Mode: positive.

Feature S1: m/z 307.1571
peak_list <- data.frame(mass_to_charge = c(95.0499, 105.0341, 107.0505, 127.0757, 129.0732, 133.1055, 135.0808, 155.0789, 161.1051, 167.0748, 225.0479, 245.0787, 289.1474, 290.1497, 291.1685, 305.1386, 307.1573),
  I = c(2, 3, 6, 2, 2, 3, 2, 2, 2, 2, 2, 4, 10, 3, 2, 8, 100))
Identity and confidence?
Best ion formula, uncertain: C17H23O5+. A better scan would help confirm this. Retention time: 3.6 min.
Chance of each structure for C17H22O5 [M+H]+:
0.29 Tenulin, CC1CC2OC(=O)C3(C)C2C(OC3(C)O)C2(C)C(=O)C=CC12
0.71 none of these
Peak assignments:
95.0499: C6H7O+
105.0341: C7H5O+
107.0505: C7H7O+
127.0757: C7H11O2+ (loss of C10H12O3)
135.0808: C9H11O+ (loss of C8H12O4)
245.0787: C14H13O4+ (loss of C3H10O)
289.1474: C17H21O4+ (loss of H2O)
307.1573: C17H23O5+ (precursor)

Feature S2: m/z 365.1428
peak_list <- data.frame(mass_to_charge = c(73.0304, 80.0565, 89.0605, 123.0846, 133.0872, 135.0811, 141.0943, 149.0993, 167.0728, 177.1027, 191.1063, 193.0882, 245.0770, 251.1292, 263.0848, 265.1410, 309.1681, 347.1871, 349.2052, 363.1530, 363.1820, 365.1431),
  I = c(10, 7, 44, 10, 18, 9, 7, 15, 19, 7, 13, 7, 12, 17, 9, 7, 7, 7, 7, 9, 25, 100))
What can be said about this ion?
Low-mass fragments fit 89.0605 C4H9O2+, 73.0304 C3H5O2+. Often a marker: 89.0605 (polyethylene glycol unit); isomers are possible. Retention time: 3.6 min.

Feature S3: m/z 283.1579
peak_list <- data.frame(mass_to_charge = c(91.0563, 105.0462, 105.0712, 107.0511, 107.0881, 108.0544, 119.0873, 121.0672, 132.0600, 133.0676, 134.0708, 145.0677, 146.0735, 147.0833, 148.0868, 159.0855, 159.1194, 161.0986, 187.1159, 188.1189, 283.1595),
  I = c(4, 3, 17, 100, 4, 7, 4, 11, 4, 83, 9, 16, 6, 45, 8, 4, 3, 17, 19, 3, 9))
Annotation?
Best ion formula, uncertain: C15H23O5+. A better scan would help confirm this. Some main peaks are unassigned, so the spectrum may be mixed. Retention time: 3.6 min.

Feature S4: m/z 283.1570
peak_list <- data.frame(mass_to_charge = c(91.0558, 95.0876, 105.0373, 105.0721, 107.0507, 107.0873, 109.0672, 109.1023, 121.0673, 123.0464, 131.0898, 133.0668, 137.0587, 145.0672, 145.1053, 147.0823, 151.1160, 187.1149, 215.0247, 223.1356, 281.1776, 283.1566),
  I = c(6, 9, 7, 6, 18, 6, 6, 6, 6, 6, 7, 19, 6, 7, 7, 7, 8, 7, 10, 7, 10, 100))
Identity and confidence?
Best ion formula, uncertain: C15H23O5+. A better scan would help confirm this. Retention time: 3.7 min.

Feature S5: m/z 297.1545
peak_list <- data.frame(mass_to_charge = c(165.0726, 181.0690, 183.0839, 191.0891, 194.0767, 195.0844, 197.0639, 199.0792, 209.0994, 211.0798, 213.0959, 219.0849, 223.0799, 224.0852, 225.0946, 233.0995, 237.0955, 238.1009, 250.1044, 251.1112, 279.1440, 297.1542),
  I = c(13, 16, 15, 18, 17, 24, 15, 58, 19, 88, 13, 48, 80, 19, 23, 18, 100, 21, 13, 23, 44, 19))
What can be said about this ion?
Likely metal adduct ion. Retention time: 3.8 min.

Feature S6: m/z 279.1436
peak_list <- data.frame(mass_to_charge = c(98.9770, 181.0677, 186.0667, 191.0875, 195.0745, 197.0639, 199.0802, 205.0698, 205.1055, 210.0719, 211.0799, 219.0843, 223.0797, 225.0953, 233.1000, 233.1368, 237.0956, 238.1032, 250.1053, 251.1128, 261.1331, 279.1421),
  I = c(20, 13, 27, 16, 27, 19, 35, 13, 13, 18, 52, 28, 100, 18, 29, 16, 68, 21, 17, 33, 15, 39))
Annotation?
Losses from the precursor: C2H4 to 251.1128, C3H6 to 237.0956, C4H8 to 223.0797, C5H8 to 211.0799. Retention time: 3.8 min.

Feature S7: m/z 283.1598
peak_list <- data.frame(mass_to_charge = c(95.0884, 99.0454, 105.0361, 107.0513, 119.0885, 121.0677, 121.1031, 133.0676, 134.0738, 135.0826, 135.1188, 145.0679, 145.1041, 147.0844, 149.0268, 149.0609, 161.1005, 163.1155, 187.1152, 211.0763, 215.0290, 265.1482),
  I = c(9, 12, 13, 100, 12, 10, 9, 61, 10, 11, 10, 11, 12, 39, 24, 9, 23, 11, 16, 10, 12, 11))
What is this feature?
Losses from the precursor: H2O to 265.1482. Tentative formulas, best first: C13H23N4OS+, score 0.56. If right, neutral C13H22N4OS, [M+H]+. If C13H23N4OS+: peaks explained: 265.1482 C13H21N4S+, 187.1152 C10H19OS+, 163.1155 C8H19OS+, 161.1005 C8H17OS+, 147.0844 C7H15OS+, 145.1041 C8H17S+, 145.0679 C7H13OS+, 135.1188 C10H15+, 133.0676 C6H13OS+, 121.1031 C9H13+, 121.0677 C5H13OS+, 119.0885 C6H15S+, 105.0361 C4H9OS+. Retention time: 3.9 min.

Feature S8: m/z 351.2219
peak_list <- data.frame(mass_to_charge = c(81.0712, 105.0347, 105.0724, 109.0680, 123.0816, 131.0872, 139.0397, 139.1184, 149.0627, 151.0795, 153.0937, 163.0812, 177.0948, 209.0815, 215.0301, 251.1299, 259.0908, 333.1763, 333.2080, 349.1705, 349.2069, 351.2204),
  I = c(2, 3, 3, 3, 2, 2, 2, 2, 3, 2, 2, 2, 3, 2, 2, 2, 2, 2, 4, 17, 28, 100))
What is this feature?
Low-mass fragments fit 81.0712 C6H9+. Retention time: 4.0 min.

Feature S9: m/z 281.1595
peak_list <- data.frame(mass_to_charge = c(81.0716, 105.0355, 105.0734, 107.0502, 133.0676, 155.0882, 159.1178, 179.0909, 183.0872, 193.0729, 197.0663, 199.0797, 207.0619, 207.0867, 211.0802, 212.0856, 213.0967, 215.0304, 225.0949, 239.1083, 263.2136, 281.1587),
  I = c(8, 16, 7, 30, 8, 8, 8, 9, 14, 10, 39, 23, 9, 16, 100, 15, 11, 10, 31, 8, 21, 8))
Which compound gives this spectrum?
Losses from the precursor: C4H8 to 225.0949, C5H8 to 213.0967. Low-mass fragments fit 81.0716 C6H9+. Retention time: 4.2 min.

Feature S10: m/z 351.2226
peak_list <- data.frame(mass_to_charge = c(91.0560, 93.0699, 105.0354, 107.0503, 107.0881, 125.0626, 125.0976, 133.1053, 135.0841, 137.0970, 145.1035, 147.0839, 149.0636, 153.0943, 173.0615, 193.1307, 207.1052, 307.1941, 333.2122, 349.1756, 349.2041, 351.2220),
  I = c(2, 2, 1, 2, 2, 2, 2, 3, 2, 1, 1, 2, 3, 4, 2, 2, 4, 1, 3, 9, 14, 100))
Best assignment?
Losses from the precursor: H2O to 333.2122. Retention time: 4.2 min.

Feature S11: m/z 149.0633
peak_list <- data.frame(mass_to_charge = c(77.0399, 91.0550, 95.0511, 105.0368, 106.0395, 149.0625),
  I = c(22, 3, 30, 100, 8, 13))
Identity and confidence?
Tentative formulas, best first: C6H13O2S+, score 0.67. If C6H13O2S+: main product ions: 105.0368 C4H9OS+, 95.0511 C6H7O+, 77.0399 C6H5+. Retention time: 4.3 min.

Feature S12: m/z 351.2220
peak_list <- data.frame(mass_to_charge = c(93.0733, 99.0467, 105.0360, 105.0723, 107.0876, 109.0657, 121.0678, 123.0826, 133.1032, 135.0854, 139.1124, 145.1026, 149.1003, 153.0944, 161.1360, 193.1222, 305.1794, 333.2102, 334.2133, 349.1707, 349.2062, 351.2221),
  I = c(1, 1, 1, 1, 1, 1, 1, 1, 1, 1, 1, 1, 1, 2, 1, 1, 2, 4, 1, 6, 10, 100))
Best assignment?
Losses from the precursor: H2O to 333.2102, C2H6O to 305.1794. Low-mass fragments fit 107.0876 C8H11+. Retention time: 4.3 min.

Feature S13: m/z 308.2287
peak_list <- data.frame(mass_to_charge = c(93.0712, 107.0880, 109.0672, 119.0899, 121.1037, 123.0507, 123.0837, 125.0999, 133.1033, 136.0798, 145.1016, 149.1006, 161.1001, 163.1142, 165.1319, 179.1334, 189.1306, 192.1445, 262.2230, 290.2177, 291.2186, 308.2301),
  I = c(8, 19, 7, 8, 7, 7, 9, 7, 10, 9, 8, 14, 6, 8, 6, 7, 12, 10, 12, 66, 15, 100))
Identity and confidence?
Losses from the precursor: H2O to 290.2177, CH2O2 to 262.2230. Low-mass fragments fit 93.0712 C7H9+. Retention time: 4.3 min.

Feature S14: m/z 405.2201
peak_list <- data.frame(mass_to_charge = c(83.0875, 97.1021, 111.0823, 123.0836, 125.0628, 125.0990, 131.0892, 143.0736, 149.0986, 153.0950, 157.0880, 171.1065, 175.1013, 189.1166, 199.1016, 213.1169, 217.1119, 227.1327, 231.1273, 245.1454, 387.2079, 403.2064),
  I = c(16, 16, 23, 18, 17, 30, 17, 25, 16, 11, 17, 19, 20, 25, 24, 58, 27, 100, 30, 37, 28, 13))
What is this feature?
Losses from the precursor: H2O to 387.2079. Low-mass fragments fit 111.0823 C7H11O+, 97.1021 C7H13+, 83.0875 C6H11+. Tentative formulas, best first: C22H33N2O3S+, score 0.27. Retention time: 4.4 min.

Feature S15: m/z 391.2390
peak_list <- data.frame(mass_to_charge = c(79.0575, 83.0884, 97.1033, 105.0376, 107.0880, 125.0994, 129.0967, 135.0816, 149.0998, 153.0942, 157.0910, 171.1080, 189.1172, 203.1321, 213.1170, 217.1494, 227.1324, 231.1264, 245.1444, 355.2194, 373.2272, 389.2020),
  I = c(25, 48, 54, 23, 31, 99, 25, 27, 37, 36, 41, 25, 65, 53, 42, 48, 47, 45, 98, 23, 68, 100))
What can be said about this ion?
Losses from the precursor: H2O to 373.2272, 2 H2O to 355.2194. Retention time: 4.5 min.

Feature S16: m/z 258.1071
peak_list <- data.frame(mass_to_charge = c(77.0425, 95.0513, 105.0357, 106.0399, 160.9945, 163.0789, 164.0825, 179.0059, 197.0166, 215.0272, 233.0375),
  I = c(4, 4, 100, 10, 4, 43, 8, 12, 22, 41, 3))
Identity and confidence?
Probably not a sample metabolite as such: calcium adduct ion, CaC10H20NO4+. Retention time: 4.6 min.

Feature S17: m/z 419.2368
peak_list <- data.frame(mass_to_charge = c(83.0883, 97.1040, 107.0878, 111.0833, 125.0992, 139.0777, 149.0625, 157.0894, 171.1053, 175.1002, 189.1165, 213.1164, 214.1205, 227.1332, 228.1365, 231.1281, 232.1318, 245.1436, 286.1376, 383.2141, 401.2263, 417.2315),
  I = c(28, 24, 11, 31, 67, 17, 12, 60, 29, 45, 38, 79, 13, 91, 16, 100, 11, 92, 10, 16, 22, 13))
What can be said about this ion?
Losses from the precursor: H2O to 401.2263, 2 H2O to 383.2141. Tentative formulas, best first: C23H35N2O3S+, score 0.28. Retention time: 4.6 min.

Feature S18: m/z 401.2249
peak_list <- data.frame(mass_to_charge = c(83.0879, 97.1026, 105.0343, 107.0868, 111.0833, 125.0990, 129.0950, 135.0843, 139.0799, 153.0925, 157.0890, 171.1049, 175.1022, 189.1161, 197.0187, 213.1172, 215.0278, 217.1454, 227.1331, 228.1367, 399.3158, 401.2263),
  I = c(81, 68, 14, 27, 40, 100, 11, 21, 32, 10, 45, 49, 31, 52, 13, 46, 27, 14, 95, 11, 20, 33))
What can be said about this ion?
Low-mass fragments fit 107.0868 C8H11+, 97.1026 C7H13+. Retention time: 4.6 min.

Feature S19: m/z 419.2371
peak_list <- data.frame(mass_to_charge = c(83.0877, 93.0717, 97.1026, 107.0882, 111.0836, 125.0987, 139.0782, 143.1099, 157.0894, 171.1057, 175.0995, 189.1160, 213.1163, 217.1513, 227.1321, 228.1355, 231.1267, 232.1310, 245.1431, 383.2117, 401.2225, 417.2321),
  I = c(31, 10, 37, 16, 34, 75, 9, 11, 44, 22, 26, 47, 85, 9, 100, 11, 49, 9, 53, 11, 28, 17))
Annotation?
Low-mass fragments fit 97.1026 C7H13+, 93.0717 C7H9+. Retention time: 4.7 min.

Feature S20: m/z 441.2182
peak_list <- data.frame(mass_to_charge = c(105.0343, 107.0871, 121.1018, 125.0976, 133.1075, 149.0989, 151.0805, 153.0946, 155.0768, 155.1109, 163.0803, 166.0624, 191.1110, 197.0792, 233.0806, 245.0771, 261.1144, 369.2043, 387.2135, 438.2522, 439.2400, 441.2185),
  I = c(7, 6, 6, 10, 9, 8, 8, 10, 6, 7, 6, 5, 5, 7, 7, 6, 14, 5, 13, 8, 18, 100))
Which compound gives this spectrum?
Low-mass fragments fit 107.0871 C8H11+. Retention time: 4.7 min.

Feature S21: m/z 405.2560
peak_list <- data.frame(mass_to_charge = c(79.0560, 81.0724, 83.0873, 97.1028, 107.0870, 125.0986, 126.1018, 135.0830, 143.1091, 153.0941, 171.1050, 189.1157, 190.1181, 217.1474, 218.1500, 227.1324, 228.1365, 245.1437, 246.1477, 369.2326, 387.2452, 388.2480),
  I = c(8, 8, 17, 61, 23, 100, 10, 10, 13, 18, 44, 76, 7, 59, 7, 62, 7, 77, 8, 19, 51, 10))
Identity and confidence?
Losses from the precursor: H2O to 387.2452, 2 H2O to 369.2326. Low-mass fragments fit 107.0870 C8H11+, 97.1028 C7H13+, 83.0873 C6H11+, 79.0560 C6H7+. Retention time: 4.7 min.

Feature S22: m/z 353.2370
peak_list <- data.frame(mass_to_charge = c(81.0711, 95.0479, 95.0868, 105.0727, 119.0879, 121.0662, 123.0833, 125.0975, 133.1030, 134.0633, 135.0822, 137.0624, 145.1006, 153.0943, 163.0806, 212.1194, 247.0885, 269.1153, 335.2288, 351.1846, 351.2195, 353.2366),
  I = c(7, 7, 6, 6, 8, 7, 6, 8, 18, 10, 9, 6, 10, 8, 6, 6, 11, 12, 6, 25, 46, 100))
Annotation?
Best ion formula, uncertain: C20H33O5+. A better scan would help confirm this. Retention time: 4.7 min.

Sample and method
Source: Homo sapiens
Instrument: maXis
Preparation in this study: Samples extracted with ethanol; C18 reversed-phase UPLC on a Bruker maXis Impact QTOF, positive polarity LC-MS/MS.
Run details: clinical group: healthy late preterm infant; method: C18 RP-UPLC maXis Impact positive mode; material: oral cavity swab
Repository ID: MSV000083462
